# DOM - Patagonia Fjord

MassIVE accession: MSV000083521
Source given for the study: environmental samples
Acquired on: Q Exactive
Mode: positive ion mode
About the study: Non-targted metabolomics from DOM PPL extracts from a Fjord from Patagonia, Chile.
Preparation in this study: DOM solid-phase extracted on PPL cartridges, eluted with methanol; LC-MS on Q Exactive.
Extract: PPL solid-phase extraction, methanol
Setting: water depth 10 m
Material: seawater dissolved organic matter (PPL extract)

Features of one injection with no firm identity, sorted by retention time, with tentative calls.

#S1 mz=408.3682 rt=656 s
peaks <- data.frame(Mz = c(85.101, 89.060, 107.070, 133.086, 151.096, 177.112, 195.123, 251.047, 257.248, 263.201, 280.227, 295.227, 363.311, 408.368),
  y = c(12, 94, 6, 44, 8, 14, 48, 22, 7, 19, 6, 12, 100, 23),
  ion = c("C6H13+", NA, "C4H11O3+", NA, "C6H15O4+", NA, "C8H19O5+", NA, NA, NA, NA, NA, "C20H43O5+", "precursor"))
Assignment: [M+NH4]+ of C22H46O5; a weak lead is 2-[2-[2-(2-tetradecoxyethoxy)ethoxy]ethoxy]ethanol, CCCCCCCCCCCCCCOCCOCCOCCOCCO or something close to it. Likely class: Organooxygen compounds. (p = 0.67).
Candidates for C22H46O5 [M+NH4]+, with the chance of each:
  2-[2-[2-(2-tetradecoxyethoxy)ethoxy]ethoxy]ethanol, CCCCCCCCCCCCCCOCCOCCOCCOCCO (67%)
  not listed (33%)

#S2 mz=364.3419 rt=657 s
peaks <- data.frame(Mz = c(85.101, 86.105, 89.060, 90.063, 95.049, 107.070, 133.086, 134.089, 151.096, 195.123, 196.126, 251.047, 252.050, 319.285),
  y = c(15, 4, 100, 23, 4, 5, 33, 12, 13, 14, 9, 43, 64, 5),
  ion = c("C6H13+", NA, NA, NA, "C6H7O+", "C4H11O3+", NA, NA, "C6H15O4+", NA, NA, NA, NA, NA))
Assignment: Ion C20H46NO4+, likely [M+NH4]+ of C20H42O4; structure open. Likely class: Organooxygen compounds. (p = 0.89).
Candidates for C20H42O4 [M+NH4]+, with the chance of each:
  2-[2-(2-tetradecoxyethoxy)ethoxy]ethanol, CCCCCCCCCCCCCCOCCOCCOCCO (52%)
  not listed (48%)

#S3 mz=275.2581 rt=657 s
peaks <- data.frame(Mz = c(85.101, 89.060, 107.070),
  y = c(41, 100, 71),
  ion = c("C6H13+", NA, "C4H11O3+"))
Assignment: [M+H]+ of C16H34O3; probably 2-(2-dodecoxyethoxy)ethanol, CCCCCCCCCCCCOCCOCCO or a near isomer. Likely class: Organooxygen compounds. (p = 0.76).
Candidates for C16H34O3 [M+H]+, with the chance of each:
  2-(2-dodecoxyethoxy)ethanol, CCCCCCCCCCCCOCCOCCO (76%)
  not listed (24%)

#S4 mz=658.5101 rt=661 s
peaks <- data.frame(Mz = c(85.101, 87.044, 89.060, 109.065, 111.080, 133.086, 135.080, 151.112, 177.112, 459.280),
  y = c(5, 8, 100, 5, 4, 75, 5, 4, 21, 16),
  ion = c("C6H13+", "C4H7O2+", "C4H9O2+", "C7H9O+", "C7H11O+", NA, NA, "C10H15O+", "C8H17O4+", "C20H43O11+"))
Assignment: Ion C33H72NO11+, likely [M+NH4]+ of C33H68O11; structure open. Likely class: Organooxygen compounds. (p = 0.75).
Candidates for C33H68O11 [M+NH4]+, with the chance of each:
  C13-Alcohol-10-ethoxylate, CCCCCCCCCCCCCOCCOCCOCCOCCOCCOCCOCCOCCOCCOCCO (22%)
  CCCCCCCCCCCC(C)OCCOCCOCCOCCOCCOCCOCCOCCOCCOCCO (20%)
  CC(C)CCCCCCCCCCOCCOCCOCCOCCOCCOCCOCCOCCOCCOCCO (5%)
  not listed (53%)

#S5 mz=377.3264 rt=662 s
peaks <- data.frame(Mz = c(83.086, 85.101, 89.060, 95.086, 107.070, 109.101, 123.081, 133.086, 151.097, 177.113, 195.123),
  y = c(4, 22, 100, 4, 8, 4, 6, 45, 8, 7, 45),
  ion = c("C6H11+", "C6H13+", NA, "C7H11+", "C4H11O3+", "C8H13+", NA, NA, "C6H15O4+", NA, "C8H19O5+"))
Assignment: [M+H]+ of C21H44O5; a weak lead is 2-[2-[2-(2-tridecoxyethoxy)ethoxy]ethoxy]ethanol, CCCCCCCCCCCCCOCCOCCOCCOCCO or something close to it. Likely class: Organooxygen compounds. (p = 0.62).
Candidates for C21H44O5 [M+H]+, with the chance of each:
  2-[2-[2-(2-tridecoxyethoxy)ethoxy]ethoxy]ethanol, CCCCCCCCCCCCCOCCOCCOCCOCCO (62%)
  not listed (38%)

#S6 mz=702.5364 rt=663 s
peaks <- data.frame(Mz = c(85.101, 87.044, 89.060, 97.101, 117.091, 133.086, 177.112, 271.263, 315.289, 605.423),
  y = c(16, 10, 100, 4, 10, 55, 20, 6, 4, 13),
  ion = c("C6H13+", "C4H7O2+", "C4H9O2+", "C7H13+", "C6H13O2+", NA, "C8H17O4+", "C17H35O2+", "C19H39O3+", NA))
Assignment: Ion C35H76NO12+, likely [M+NH4]+ of C35H72O12; structure open. (p = 0.79).
Candidates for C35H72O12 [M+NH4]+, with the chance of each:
  CCCCCCCCCCCCCOCCOCCOCCOCCOCCOCCOCCOCCOCCOCCOCCO (47%)
  CC(C)CCCCCCCCCCOCCOCCOCCOCCOCCOCCOCCOCCOCCOCCOCCO (4%)
  not listed (49%)

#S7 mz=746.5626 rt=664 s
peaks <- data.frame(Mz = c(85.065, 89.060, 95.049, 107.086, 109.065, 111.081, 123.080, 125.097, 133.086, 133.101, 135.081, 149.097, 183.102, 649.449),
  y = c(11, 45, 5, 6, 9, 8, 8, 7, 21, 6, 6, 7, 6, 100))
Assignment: Tentative composition C37H80NO13+. Much of the strong signal is not assigned to this ion.

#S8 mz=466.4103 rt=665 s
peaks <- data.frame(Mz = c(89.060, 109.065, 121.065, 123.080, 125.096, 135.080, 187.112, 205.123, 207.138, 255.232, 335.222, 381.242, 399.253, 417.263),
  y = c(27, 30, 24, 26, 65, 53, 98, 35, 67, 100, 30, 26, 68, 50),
  ion = c(NA, "C7H9O+", "C8H9O+", NA, NA, NA, NA, NA, "C13H19O2+", "C16H31O2+", NA, NA, NA, NA))
Assignment: [M+NH4]+ of C25H52O6; a weak lead is CCCCCCCCCCCCCCCOCCOCCOCCOCCOCCO or something close to it. Likely class: Organooxygen compounds. A better scan would help confirm this. (p = 0.51).
Candidates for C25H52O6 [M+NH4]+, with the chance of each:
  CCCCCCCCCCCCCCCOCCOCCOCCOCCOCCO (20%)
  not listed (80%)

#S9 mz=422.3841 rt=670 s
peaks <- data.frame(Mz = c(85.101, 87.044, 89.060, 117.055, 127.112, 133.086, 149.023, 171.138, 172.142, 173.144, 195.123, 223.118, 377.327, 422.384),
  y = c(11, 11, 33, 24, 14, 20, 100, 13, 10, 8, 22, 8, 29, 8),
  ion = c("C6H13+", "C4H7O2+", NA, "C5H9O3+", "C8H15O+", NA, NA, "C10H19O2+", NA, NA, "C8H19O5+", NA, "C21H45O5+", "precursor"))
Assignment: Ion C23H52NO5+, likely [M+NH4]+ of C23H48O5; structure open. A better scan would help confirm this. (p = 0.89).
Candidates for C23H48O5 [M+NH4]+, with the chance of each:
  2-[2-[2-(2-pentadecoxyethoxy)ethoxy]ethoxy]ethanol, CCCCCCCCCCCCCCCOCCOCCOCCOCCO (41%)
  not listed (59%)

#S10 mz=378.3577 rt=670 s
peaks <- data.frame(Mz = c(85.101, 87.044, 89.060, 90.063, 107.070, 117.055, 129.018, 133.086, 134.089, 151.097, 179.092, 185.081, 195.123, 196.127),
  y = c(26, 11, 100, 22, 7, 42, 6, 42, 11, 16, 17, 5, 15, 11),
  ion = c("C6H13+", "C4H7O2+", NA, NA, "C4H11O3+", "C5H9O3+", NA, NA, NA, "C6H15O4+", NA, NA, NA, NA))
Assignment: Ion C21H48NO4+, likely [M+NH4]+ of C21H44O4; structure open. Likely class: Organooxygen compounds. (p = 0.85).
Candidates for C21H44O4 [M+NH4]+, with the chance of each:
  2-[2-(2-pentadecoxyethoxy)ethoxy]ethanol, CCCCCCCCCCCCCCCOCCOCCOCCO (46%)
  not listed (54%)

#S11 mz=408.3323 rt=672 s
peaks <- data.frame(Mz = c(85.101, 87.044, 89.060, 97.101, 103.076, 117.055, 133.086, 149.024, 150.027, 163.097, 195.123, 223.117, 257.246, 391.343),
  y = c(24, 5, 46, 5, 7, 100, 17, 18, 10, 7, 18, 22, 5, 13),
  ion = c("C6H13+", "C4H7O2+", NA, "C7H13+", "C5H11O2+", "C5H9O3+", NA, NA, NA, "C7H15O4+", "C8H19O5+", "C9H19O6+", NA, NA))
Assignment: [M+NH4]+ of C21H42O6; a weak lead is methyl 2-[2-[2-(2-dodecoxyethoxy)ethoxy]ethoxy]acetate, CCCCCCCCCCCCOCCOCCOCCOCC(=O)OC or something close to it. Likely class: Carboxylic acids and derivatives. (p = 0.70).
Candidates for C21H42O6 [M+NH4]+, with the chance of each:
  methyl 2-[2-[2-(2-dodecoxyethoxy)ethoxy]ethoxy]acetate, CCCCCCCCCCCCOCCOCCOCCOCC(=O)OC (70%)
  not listed (30%)

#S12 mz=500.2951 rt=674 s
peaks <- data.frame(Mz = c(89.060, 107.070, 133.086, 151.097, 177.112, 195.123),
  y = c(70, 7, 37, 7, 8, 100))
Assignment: Small ions: 151.097 C6H15O4+, 107.070 C4H11O3+, 89.060 C4H9O2+. Possible markers: 89.060 (polyethylene glycol unit).

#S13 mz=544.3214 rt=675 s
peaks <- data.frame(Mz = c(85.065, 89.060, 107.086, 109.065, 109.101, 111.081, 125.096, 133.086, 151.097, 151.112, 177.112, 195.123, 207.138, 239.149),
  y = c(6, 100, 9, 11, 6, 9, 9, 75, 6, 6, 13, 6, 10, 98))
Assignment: Small ions: 151.112 C10H15O+, 151.097 C6H15O4+, 111.081 C7H11O+, 109.101 C8H13+, 109.065 C7H9O+, 107.086 C8H11+, 89.060 C4H9O2+, 85.065 C5H9O+. Possible markers: 89.060 (polyethylene glycol unit).

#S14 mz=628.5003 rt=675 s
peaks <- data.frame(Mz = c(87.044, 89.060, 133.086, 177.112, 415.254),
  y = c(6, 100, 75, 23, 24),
  ion = c("C4H7O2+", "C4H9O2+", NA, "C8H17O4+", "C18H39O10+"))
Assignment: [M+NH4]+ of C32H66O10; a weak lead is CCCCCCCCCCCCCCOCCOCCOCCOCCOCCOCCOCCOCCOCCO or something close to it. Likely class: Organooxygen compounds. (p = 0.63).
Candidates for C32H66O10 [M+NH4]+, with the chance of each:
  CCCCCCCCCCCCCCOCCOCCOCCOCCOCCOCCOCCOCCOCCO (63%)
  not listed (37%)

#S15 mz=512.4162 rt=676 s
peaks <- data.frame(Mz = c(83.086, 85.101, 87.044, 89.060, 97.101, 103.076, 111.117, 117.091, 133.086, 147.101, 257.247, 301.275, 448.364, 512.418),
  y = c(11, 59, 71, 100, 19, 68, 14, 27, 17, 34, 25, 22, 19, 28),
  ion = c("C6H11+", "C6H13+", "C4H7O2+", "C4H9O2+", "C7H13+", "C5H11O2+", "C8H15+", "C6H13O2+", NA, "C7H15O3+", "C16H33O2+", NA, "C24H50NO6+", "precursor"))
Assignment: Tentative composition C26H58NO8+. (p = 0.60).
Candidates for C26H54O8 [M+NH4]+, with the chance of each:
  Dodecylheptaglycol, CCCCCCCCCCCCOCCOCCOCCOCCOCCOCCOCCO (20%)
  not listed (80%)

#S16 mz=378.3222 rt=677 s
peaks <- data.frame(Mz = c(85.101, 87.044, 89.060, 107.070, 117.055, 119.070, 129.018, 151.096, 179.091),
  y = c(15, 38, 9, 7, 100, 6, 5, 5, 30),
  ion = c("C6H13+", "C4H7O2+", NA, "C4H11O3+", "C5H9O3+", "C5H11O3+", NA, "C6H15O4+", "C7H15O5+"))
Assignment: [M+NH4]+ of C20H40O5; a weak lead is methyl 2-[2-(2-tridecoxyethoxy)ethoxy]acetate, CCCCCCCCCCCCCOCCOCCOCC(=O)OC or something close to it. (p = 0.53).
Candidates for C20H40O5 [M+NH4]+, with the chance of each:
  methyl 2-[2-(2-tridecoxyethoxy)ethoxy]acetate, CCCCCCCCCCCCCOCCOCCOCC(=O)OC (53%)
  not listed (47%)

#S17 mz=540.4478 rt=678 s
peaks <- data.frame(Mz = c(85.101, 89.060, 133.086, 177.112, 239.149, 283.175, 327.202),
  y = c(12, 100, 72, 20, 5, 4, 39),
  ion = c("C6H13+", NA, NA, NA, "C10H23O6+", "C12H27O7+", "C14H31O8+"))
Assignment: [M+NH4]+ of C28H58O8; a weak lead is CCCCCCCCCCCCCCOCCOCCOCCOCCOCCOCCOCCO or something close to it. Likely class: Organooxygen compounds. (p = 0.59).
Candidates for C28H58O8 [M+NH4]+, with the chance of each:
  CCCCCCCCCCCCCCOCCOCCOCCOCCOCCOCCOCCO (59%)
  not listed (41%)

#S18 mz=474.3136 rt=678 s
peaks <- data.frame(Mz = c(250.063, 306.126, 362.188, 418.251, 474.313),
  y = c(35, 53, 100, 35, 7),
  ion = c("C12H13NO3P+", "C16H21NO3P+", "C20H29NO3P+", "C24H37NO3P+", "precursor"))
Assignment: Tentative composition C28H45NO3P+. Likely class: Benzene and substituted derivatives. (p = 0.72).
Candidates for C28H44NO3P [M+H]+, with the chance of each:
  CC(C)(C)c1ccc(OP(N)(=O)Oc2ccc(C(C)(C)C)cc2C(C)(C)C)c(C(C)(C)C)c1 (in silico) (18%)
  not listed (82%)

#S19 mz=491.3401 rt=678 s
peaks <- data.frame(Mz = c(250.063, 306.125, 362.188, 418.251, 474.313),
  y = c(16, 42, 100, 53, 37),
  ion = c("C12H13NO3P+", "C16H21NO3P+", "C20H29NO3P+", "C24H37NO3P+", "C28H45NO3P+"))
Assignment: Tentative composition C28H48N2O3P+. Another ion of the same compound would help confirm this. (p = 0.71)

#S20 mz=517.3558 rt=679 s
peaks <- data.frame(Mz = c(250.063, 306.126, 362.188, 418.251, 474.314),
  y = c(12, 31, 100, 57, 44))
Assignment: Candidate ion formulas, none certain: C31H50ClN2O2+ 0.20.

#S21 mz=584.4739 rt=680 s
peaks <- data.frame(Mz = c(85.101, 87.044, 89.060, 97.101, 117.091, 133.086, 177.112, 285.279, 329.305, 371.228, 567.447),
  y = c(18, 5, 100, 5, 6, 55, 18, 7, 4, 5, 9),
  ion = c("C6H13+", "C4H7O2+", "C4H9O2+", "C7H13+", "C6H13O2+", NA, "C8H17O4+", "C18H37O2+", NA, "C16H35O9+", "C30H63O9+"))
Assignment: [M+NH4]+ of C30H62O9; a weak lead is CCCCCCCCCCCCCCOCCOCCOCCOCCOCCOCCOCCOCCO or something close to it. Likely class: Organooxygen compounds. (p = 0.65).
Candidates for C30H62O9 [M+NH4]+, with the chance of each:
  CCCCCCCCCCCCCCOCCOCCOCCOCCOCCOCCOCCOCCO (65%)
  not listed (35%)

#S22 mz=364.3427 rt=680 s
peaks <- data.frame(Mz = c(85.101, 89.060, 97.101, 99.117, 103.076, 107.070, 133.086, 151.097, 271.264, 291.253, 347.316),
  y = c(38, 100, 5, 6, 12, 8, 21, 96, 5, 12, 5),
  ion = c("C6H13+", NA, "C7H13+", "C7H15+", "C5H11O2+", "C4H11O3+", NA, "C6H15O4+", "C17H35O2+", "C16H35O4+", "C20H43O4+"))
Assignment: [M+NH4]+ of C20H42O4; a weak lead is 2-[2-(2-tetradecoxyethoxy)ethoxy]ethanol, CCCCCCCCCCCCCCOCCOCCOCCO or something close to it. Likely class: Organooxygen compounds. (p = 0.59).
Candidates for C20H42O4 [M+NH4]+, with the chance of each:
  2-[2-(2-tetradecoxyethoxy)ethoxy]ethanol, CCCCCCCCCCCCCCOCCOCCOCCO (59%)
  not listed (41%)

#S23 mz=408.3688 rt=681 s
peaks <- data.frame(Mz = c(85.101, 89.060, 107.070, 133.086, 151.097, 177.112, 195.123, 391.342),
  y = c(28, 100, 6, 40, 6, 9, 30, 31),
  ion = c("C6H13+", NA, "C4H11O3+", NA, "C6H15O4+", NA, "C8H19O5+", "C22H47O5+"))
Assignment: [M+NH4]+ of C22H46O5; a weak lead is 2-[2-[2-(2-tetradecoxyethoxy)ethoxy]ethoxy]ethanol, CCCCCCCCCCCCCCOCCOCCOCCOCCO or something close to it. Likely class: Organooxygen compounds. (p = 0.69).
Candidates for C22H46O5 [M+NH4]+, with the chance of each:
  2-[2-[2-(2-tetradecoxyethoxy)ethoxy]ethoxy]ethanol, CCCCCCCCCCCCCCOCCOCCOCCOCCO (69%)
  not listed (31%)

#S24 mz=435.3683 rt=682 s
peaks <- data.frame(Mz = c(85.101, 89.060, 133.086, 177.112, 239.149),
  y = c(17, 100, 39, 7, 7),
  ion = c("C6H13+", NA, NA, NA, "C10H23O6+"))
Assignment: [M+H]+ of C24H50O6; a weak lead is CCCCCCCCCCCCCCOCCOCCOCCOCCOCCO or something close to it. Likely class: Organooxygen compounds. (p = 0.57).
Candidates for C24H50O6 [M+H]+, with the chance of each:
  CCCCCCCCCCCCCCOCCOCCOCCOCCOCCO (57%)
  not listed (43%)

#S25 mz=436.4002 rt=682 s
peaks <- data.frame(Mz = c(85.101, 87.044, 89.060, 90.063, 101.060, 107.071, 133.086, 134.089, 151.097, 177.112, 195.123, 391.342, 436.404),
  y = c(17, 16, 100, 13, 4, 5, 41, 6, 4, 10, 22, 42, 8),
  ion = c("C6H13+", "C4H7O2+", NA, NA, "C5H9O2+", "C4H11O3+", NA, NA, "C6H15O4+", NA, "C8H19O5+", "C22H47O5+", "precursor"))
Assignment: Ion C24H54NO5+, likely [M+NH4]+ of C24H50O5; structure open. (p = 0.82).
Candidates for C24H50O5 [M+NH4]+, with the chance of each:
  2-[2-[2-(2-hexadecoxyethoxy)ethoxy]ethoxy]ethanol, CCCCCCCCCCCCCCCCOCCOCCOCCOCCO (50%)
  not listed (50%)

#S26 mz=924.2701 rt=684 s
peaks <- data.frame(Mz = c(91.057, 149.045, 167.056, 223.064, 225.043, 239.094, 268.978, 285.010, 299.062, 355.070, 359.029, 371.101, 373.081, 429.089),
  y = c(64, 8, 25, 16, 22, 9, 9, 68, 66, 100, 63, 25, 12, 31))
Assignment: Reads as siloxane background ion. (p = 0.95)

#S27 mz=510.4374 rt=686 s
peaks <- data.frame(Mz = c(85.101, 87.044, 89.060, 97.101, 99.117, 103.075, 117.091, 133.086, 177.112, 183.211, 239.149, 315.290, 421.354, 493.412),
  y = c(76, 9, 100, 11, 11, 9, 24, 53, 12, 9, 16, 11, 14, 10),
  ion = c("C6H13+", "C4H7O2+", NA, "C7H13+", "C7H15+", "C5H11O2+", "C6H13O2+", NA, NA, "C13H27+", "C10H23O6+", NA, NA, "C27H57O7+"))
Assignment: [M+NH4]+ of C27H56O7; a weak lead is CCCCCCCCCCCCCCCOCCOCCOCCOCCOCCOCCO or something close to it. Likely class: Organooxygen compounds. (p = 0.51).
Candidates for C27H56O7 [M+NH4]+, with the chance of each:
  CCCCCCCCCCCCCCCOCCOCCOCCOCCOCCOCCO (29%)
  CCCCCCCCCCCCOCC(C)OCC(C)OCC(C)OCCOCCOCCO (8%)
  CCCCCCCCCCCCCOCCOCCOCCOCCOCCOCCOCC (4%)
  not listed (59%)

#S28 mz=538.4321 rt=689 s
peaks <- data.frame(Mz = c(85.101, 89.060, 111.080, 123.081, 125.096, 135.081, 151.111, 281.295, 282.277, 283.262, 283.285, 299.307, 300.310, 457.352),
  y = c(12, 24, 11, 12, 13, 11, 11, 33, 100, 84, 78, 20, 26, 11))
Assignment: Tentative composition C28H60NO8+. This spectrum alone may not be enough to confirm it.

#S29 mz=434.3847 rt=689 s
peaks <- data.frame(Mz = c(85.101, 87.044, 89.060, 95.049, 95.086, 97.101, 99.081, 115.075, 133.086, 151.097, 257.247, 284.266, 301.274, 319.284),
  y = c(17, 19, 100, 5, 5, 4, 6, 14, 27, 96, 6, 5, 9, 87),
  ion = c("C6H13+", "C4H7O2+", NA, "C6H7O+", "C7H11+", "C7H13+", "C6H11O+", "C6H11O2+", NA, "C6H15O4+", "C16H33O2+", NA, "C18H37O3+", "C18H39O4+"))
Assignment: Ion C24H52NO5+, likely [M+NH4]+ of C24H48O5; structure open. (p = 0.85)
